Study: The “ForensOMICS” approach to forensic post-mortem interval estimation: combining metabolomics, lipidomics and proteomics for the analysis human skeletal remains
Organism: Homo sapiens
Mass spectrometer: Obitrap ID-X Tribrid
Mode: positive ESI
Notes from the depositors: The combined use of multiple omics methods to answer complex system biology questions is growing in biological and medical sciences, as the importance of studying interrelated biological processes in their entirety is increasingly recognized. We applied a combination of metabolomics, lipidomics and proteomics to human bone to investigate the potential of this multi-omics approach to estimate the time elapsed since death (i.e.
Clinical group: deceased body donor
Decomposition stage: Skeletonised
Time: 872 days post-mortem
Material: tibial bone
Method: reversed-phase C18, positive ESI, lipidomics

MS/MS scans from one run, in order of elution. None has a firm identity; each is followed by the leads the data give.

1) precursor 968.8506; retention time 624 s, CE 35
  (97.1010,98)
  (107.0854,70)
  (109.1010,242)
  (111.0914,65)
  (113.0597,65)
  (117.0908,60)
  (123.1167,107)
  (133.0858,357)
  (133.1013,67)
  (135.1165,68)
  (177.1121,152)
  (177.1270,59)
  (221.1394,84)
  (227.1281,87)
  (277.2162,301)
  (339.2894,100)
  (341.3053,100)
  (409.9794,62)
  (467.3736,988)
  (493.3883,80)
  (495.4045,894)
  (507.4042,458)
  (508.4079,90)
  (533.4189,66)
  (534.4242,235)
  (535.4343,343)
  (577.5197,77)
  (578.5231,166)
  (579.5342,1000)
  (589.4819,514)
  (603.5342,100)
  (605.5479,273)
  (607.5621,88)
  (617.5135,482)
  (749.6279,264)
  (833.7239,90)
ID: Low-mass fragments fit 123.1167 C9H15+, 117.0908 C6H13O2+, 113.0597 C6H9O2+, 111.0914 C6H11N2+, 109.1010 C8H13+, 107.0854 C8H11+, 97.1010 C7H13+.

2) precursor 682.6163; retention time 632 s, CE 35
  (85.1011,140) "C6H13+"
  (87.0439,209) "C4H7O2+"
  (89.0596,817)
  (95.0853,65) "C7H11+"
  (97.1010,76) "C7H13+"
  (107.0853,49) "C8H11+"
  (109.1012,113) "C8H13+"
  (117.0909,93) "C6H13O2+"
  (121.1011,60)
  (133.0858,534)
  (142.0922,53)
  (147.1165,164) "C11H15+"
  (159.1024,42)
  (161.1327,93) "C12H17+"
  (167.1986,41)
  (177.1120,212)
  (199.1253,64)
  (221.1377,56)
  (264.0840,48)
  (332.3362,44)
  (335.7215,46)
  (342.0117,49)
  (367.3365,90) "C27H43+"
  (369.3524,1000) "C27H45+"
  (401.4927,47)
  (574.4442,45)
  (647.5748,65) "C45H75O2+"
ID: Likely the lipid CE 18:2;O (C45H76O3, [M+NH4]+). Estimated probability 0.71. The spectrum may be mixed.

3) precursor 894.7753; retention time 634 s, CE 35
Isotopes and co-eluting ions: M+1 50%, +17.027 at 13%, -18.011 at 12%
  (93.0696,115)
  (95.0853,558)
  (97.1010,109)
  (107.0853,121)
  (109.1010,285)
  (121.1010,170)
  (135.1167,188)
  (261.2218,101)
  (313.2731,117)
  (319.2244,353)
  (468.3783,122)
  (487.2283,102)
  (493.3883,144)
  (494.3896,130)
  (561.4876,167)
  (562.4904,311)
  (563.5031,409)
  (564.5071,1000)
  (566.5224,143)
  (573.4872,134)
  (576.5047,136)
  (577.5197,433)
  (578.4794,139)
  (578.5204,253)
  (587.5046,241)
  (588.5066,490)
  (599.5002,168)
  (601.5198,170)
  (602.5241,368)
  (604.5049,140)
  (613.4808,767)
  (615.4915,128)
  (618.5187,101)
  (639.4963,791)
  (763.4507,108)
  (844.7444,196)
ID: Low-mass fragments fit 109.1010 C8H13+, 107.0853 C8H11+, 97.1010 C7H13+, 95.0853 C7H11+, 93.0696 C7H9+.

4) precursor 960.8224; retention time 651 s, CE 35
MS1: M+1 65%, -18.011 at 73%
  (97.1010,71) "C7H13+"
  (105.0696,82) "C8H9+"
  (107.0853,145) "C8H11+"
  (109.1009,159) "C8H13+"
  (119.0853,76) "C9H11+"
  (121.1009,190)
  (123.1166,67) "C9H15+"
  (131.0853,82) "C10H11+"
  (133.1010,93)
  (135.1165,159)
  (139.1115,57) "C9H15O+"
  (145.1010,67) "C11H13+"
  (147.1166,95) "C11H15+"
  (149.1323,134) "C11H17+"
  (151.1114,72) "C10H15O+"
  (161.1323,75) "C12H17+"
  (163.1478,63) "C12H19+"
  (243.2104,91) "C18H27+"
  (259.2057,67) "C18H27O+"
  (261.2212,280) "C18H29O+"
  (265.2525,80) "C18H33O+"
  (277.2162,367) "C18H29O2+"
  (293.2838,58) "C20H37O+"
  (317.2475,59) "C21H33O2+"
  (339.2897,124) "C21H39O3+"
  (367.3211,94) "C23H43O3+"
  (599.5037,358) "C39H67O4+"
  (601.5206,77) "C39H69O4+"
  (603.5355,255) "C39H71O4+"
  (615.4985,521) "C39H67O5+"
  (627.5352,385) "C41H71O4+"
  (629.5509,223) "C41H73O4+"
  (631.5661,1000) "C41H75O4+"
  (643.5302,603) "C41H71O5+"
  (891.7802,82)
  (909.7900,338)
ID: Ion formula probably C59H110NO8+.

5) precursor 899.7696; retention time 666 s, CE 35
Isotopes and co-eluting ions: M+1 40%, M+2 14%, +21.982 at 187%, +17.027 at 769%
  (93.0698,196) "C7H9+"
  (95.0854,306) "C7H11+"
  (97.1013,87) "C7H13+"
  (105.0700,91) "C8H9+"
  (107.0857,109) "C8H11+"
  (109.1010,161) "C8H13+"
  (135.1169,228)
  (149.1324,104) "C11H17+"
  (179.1433,336) "C12H19O+"
  (261.2216,183) "C18H29O+"
  (277.2171,461)
  (278.2202,253)
  (339.2905,102)
  (341.3061,105)
  (351.2560,139)
  (507.3945,86)
  (510.9602,98)
  (591.9675,91)
  (599.5061,546)
  (601.5198,292) "C39H69O4+"
  (601.5695,86)
  (603.5364,187) "C39H71O4+"
  (604.5396,180) "C39H72O4+•"
  (605.5528,615)
  (606.5566,406)
  (615.5004,531)
  (616.5040,920) "C39H68O5+•"
  (617.5164,461)
  (618.5201,1000) "C39H70O5+•"
  (623.3121,86)
  (632.3203,106)
  (643.5302,101) "C41H71O5+"
  (644.5332,188) "C41H72O5+•"
  (690.2612,104)
  (865.7619,156)
  (883.7781,128)
ID: Ion formula probably C57H103O7+.

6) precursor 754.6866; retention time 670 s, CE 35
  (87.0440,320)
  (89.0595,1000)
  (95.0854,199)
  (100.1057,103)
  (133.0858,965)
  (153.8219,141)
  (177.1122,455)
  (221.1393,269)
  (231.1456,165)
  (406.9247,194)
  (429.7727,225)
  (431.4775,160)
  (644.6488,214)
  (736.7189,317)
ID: Low-mass fragments fit 95.0854 C7H11+, 89.0595 C4H9O2+, 87.0440 C4H7O2+. Commonly read as 89.0595 (polyethylene glycol unit), though other structures fit.

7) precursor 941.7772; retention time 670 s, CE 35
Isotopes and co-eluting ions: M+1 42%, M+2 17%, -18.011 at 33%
  (95.0854,14)
  (221.1148,24) "C11H18NaO3+"
  (319.2244,22) "C18H32NaO3+"
  (337.2350,27) "C18H34NaO4+"
  (473.3619,23) "C30H49O4+"
  (475.3763,24)
  (489.3929,19) "C31H53O4+"
  (527.3694,13)
  (529.3854,33) "C31H54NaO5+"
  (541.3857,46) "C32H54NaO5+"
  (543.4031,36) "C32H56NaO5+"
  (601.4464,16)
  (605.5494,38)
  (627.5328,60)
  (639.4975,21) "C39H68NaO5+"
  (641.5116,19) "C39H70NaO5+"
  (657.5090,24)
  (658.5131,13)
  (686.5443,34)
  (699.5535,65) "C42H76NaO6+"
  (725.5294,13)
  (727.5776,13)
  (741.6031,16)
  (755.6155,45) "C46H84NaO6+"
  (756.6232,29)
  (769.6317,76) "C47H86NaO6+"
  (770.6391,19)
  (773.6315,19)
  (785.6258,16)
  (787.6414,29)
  (799.6382,30) "C48H88NaO7+"
  (811.6421,328) "C49H88NaO7+"
  (813.6596,25) "C49H90NaO7+"
  (825.6575,416) "C50H90NaO7+"
  (923.7664,182) "C57H104NaO7+"
  (941.7770,1000) "C57H106NaO8+ (precursor)"
ID: Ion formula probably C57H106NaO8+.

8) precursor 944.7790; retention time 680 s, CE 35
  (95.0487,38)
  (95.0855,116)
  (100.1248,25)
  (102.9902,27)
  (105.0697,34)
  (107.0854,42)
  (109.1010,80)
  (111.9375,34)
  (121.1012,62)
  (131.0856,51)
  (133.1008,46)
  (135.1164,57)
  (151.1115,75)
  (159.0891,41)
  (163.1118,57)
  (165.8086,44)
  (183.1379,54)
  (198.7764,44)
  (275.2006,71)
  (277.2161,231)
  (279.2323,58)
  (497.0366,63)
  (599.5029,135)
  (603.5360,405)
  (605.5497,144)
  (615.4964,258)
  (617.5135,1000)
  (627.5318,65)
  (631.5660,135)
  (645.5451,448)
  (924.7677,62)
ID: Low-mass fragments fit 163.1118 C11H15O+, 151.1115 C10H15O+, 131.0856 C10H11+, 109.1010 C8H13+, 95.0855 C7H11+. The spectrum may be mixed.

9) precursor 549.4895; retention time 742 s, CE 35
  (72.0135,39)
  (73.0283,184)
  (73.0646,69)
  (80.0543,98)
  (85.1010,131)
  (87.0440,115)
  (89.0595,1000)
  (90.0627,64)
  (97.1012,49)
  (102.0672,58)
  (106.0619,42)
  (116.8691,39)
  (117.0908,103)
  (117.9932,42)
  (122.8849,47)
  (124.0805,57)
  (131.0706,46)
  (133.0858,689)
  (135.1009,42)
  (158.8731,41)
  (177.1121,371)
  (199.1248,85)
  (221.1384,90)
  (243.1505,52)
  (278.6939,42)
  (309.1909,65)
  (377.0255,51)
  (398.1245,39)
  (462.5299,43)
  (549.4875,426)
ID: Low-mass fragments fit 117.0908 C6H13O2+, 89.0595 C4H9O2+, 87.0440 C4H7O2+, 85.1010 C6H13+, 73.0646 C4H9O+, 73.0283 C3H5O2+. Commonly read as 89.0595 (polyethylene glycol unit), though other structures fit. The spectrum may be mixed.

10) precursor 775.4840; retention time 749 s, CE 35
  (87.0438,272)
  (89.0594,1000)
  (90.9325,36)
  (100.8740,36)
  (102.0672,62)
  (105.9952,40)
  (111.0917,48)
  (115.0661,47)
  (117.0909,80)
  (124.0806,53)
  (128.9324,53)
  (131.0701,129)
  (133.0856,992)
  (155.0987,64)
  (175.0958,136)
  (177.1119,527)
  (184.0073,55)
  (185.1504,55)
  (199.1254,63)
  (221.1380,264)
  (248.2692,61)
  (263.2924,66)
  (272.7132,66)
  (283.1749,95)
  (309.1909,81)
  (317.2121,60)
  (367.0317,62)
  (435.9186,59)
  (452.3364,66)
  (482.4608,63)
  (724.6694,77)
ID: Low-mass fragments fit 131.0701 C6H11O3+, 117.0909 C6H13O2+, 89.0594 C4H9O2+, 87.0438 C4H7O2+. Commonly read as 89.0594 (polyethylene glycol unit), though other structures fit. The spectrum may be mixed.

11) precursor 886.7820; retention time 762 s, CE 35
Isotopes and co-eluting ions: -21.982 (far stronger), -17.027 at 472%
  (92.0273,38)
  (93.0697,70) "C7H9+"
  (95.0853,166) "C7H11+"
  (97.1010,57) "C7H13+"
  (102.8719,47)
  (104.0540,48)
  (107.0853,51) "C8H11+"
  (109.1010,67) "C8H13+"
  (133.0858,72)
  (135.1166,65)
  (138.8674,60)
  (145.0623,51)
  (167.1148,61)
  (216.8673,59)
  (220.0385,80)
  (221.1383,76)
  (226.9519,89)
  (244.0159,63)
  (297.3218,76)
  (304.2770,64)
  (334.7125,70)
  (436.3143,86)
  (455.2522,74)
  (458.8673,75)
  (587.5034,914) "C38H67O4+"
  (589.5194,1000) "C38H69O4+"
  (601.5193,689) "C39H69O4+"
  (716.2842,67)
ID: Ion formula probably C56H104NO6+.

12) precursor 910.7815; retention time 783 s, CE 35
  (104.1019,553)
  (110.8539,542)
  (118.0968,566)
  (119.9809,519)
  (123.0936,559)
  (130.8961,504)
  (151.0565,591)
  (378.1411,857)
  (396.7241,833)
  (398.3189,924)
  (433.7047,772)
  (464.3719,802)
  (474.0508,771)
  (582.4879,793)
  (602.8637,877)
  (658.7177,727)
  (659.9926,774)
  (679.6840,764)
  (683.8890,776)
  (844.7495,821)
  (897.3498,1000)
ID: Ion formula probably C56H105NNaO6+. Another ion of the same compound would help confirm this. Some main peaks are unassigned, so the spectrum may be mixed.

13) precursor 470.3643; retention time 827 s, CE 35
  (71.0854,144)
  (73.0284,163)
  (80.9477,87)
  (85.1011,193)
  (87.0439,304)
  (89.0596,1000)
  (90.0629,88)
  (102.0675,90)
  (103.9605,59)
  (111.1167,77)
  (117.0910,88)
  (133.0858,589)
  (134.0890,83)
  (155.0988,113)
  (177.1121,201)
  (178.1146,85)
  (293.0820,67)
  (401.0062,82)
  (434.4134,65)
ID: Low-mass fragments fit 117.0910 C6H13O2+, 111.1167 C8H15+, 89.0596 C4H9O2+, 87.0439 C4H7O2+, 85.1011 C6H13+, 73.0284 C3H5O2+, 71.0854 C5H11+. Commonly read as 89.0596 (polyethylene glycol unit), though other structures fit.

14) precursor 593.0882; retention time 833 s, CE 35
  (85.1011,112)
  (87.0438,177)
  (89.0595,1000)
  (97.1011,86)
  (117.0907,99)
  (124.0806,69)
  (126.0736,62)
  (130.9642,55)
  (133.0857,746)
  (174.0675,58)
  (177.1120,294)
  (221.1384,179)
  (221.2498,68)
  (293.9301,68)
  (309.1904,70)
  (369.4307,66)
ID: Formula candidates: C16H27N4O16P2+ 0.13. Low-mass fragments fit 117.0907 C6H13O2+, 97.1011 C7H13+, 89.0595 C4H9O2+, 87.0438 C4H7O2+, 85.1011 C6H13+. Commonly read as 89.0595 (polyethylene glycol unit), though other structures fit. The spectrum may be mixed.

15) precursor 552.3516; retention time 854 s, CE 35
  (73.0283,247) "C3H5O2+"
  (79.9236,46)
  (85.1010,81) "C6H13+"
  (87.0439,231) "C4H7O2+"
  (89.0595,1000) "C4H9O2+"
  (90.9895,48)
  (97.1179,50)
  (102.0675,78)
  (119.9059,50)
  (133.0858,842)
  (155.0983,64)
  (177.1121,306) "C8H17O4+"
  (221.1384,146) "C10H21O5+"
  (283.1751,67) "C12H27O7+"
  (347.3687,53)
  (367.7466,48)
  (440.0978,60)
  (489.9071,65)
  (535.4564,123)
ID: Ion formula probably C25H55KNO9+. Another ion of the same compound would help confirm this. Estimated probability 0.57. The spectrum may be mixed.

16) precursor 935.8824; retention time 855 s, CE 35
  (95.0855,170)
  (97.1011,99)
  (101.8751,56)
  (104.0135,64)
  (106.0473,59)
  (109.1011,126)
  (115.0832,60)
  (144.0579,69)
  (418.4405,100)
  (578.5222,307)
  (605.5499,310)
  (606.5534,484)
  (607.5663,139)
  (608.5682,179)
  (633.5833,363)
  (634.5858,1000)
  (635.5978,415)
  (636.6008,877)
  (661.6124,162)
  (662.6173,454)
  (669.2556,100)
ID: Ion formula probably C59H116NO6+.
